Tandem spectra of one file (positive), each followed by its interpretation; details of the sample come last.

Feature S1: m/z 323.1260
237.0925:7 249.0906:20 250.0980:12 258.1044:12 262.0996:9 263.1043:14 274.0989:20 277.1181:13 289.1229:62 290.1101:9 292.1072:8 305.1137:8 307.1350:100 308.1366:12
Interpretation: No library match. Candidate ion formulas, none certain: C20H19O4+ (score 0.59, explains 80%). The first would be C20H18O4 as [M+H]+. If C20H19O4+: assigned ions: 305.1137 C20H17O3+, 263.1043 C18H15O2+, 249.0906 C17H13O2+, 237.0925 C16H13O2+. Mass differences fit CH2O2 to 277.1181, C2H4O2 to 263.1043. Eluted at 189 s.

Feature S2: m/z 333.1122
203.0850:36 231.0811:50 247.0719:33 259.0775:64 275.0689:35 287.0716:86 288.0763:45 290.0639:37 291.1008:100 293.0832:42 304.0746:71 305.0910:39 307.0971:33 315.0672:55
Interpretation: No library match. Candidate ion formulas, none certain: C16H18ClN4O2+ (score 0.21, explains 78%). Eluted at 202 s.

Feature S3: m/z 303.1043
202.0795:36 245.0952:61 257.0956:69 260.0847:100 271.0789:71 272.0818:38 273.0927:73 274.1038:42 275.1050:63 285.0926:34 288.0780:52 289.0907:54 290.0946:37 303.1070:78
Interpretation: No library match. Formula: undetermined. Mass differences fit H2O to 285.0926, CH2O to 273.0927, CH4O to 271.0789, CH2O2 to 257.0956. Eluted at 196 s.

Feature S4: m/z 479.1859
249.0896:10 263.1081:49 264.1142:9 277.1259:6[C16H18FO3+] 287.1070:14 288.1162:19 289.1186:6 291.1027:19 292.1031:6 303.1038:11[C20H15O3+ (C9H11F3 lost)] 306.1251:100 307.1297:29 308.1298:8 319.0887:6
Interpretation: [M+H]+ of C29H25F3O3; a weak lead is CCOc1ccc(OCc2ccc(-c3ccc(-c4ccc(C(C)O)cc4)c(F)c3F)cc2)c(F)c1 or something close to it. Eluted at 213 s.

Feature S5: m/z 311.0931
219.0818:8[C16H11O+ (C2H4O4 lost)] 247.0755:27[C17H11O2+ (CH2O2 + H2O lost)] 248.0813:4 250.0680:4 263.0758:9 264.0814:10 265.0884:7[C17H13O3+ (CH2O2 lost)] 269.0812:6[C16H13O4+ (C2H2O lost)] 275.0706:100[C18H11O3+ (2 H2O lost)] 276.0750:26 293.0818:84[C18H13O4+ (H2O lost)] 294.0845:18 296.0678:5 311.0953:7
Interpretation: C18H15O5+; most likely C18H14O5 as [M+H]+. No structure assigned. Eluted at 201 s.

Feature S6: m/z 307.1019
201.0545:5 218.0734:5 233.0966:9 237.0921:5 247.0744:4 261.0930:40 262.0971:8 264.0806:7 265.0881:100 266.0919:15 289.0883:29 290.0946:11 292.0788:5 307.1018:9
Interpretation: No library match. Candidate ion formulas, none certain: C16H19O4S+ (score 0.53, explains 86%). If C16H19O4S+: main product ions: 289.0883 C16H17O3S+, 265.0881 C14H17O3S+, 261.0930 C15H17O2S+, 233.0966 C14H17OS+, 201.0545 C12H9O3+. Mass differences fit H2O to 289.0883, C2H2O to 265.0881, CH2O2 to 261.0930. Eluted at 203 s.

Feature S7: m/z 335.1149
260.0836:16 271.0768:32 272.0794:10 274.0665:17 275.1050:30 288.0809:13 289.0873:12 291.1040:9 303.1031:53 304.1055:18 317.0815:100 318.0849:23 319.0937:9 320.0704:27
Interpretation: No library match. Candidate ion formulas, none certain: C18H15N4O3+ (score 0.34, explains 75%). Mass differences fit C2H5NO2 to 260.0836. Eluted at 222 s.

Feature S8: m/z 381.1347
277.1205:23[C19H17O2+ (C3H4O4 lost)] 279.1030:25[C18H15O3+ (C4H6O3 lost)] 289.1200:35[C20H17O2+ (C2H4O4 lost)] 291.1007:26 299.1092:75[C21H15O2+ (CH6O4 lost)] 300.1097:35 302.0966:35 303.0990:31[C20H15O3+ (C2H6O3 lost)] 305.1187:42[C20H17O3+ (C2H4O3 lost)] 317.1169:100[C21H17O3+ (CH2O2 + H2O lost)] 318.1227:24 327.1087:23 330.0901:24 345.1140:31[C22H17O4+ (2 H2O lost)]
Interpretation: C22H21O6+; most likely C22H20O6 as [M+H]+. No structure assigned. Eluted at 216 s.

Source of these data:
Organism or sample type: Streptomyces sp. QL37
Acquired on: microTOF LC
Preparation in this study: Culture extracts diluted 1:10 and analysed by microTOF LC-MS; media controls diluted 1:10 or 1:100.
Run details: genotype: overexpression of SARP under ermE promoter; medium: minimal medium (MM)
Title: Streptomyces species QL37 standards
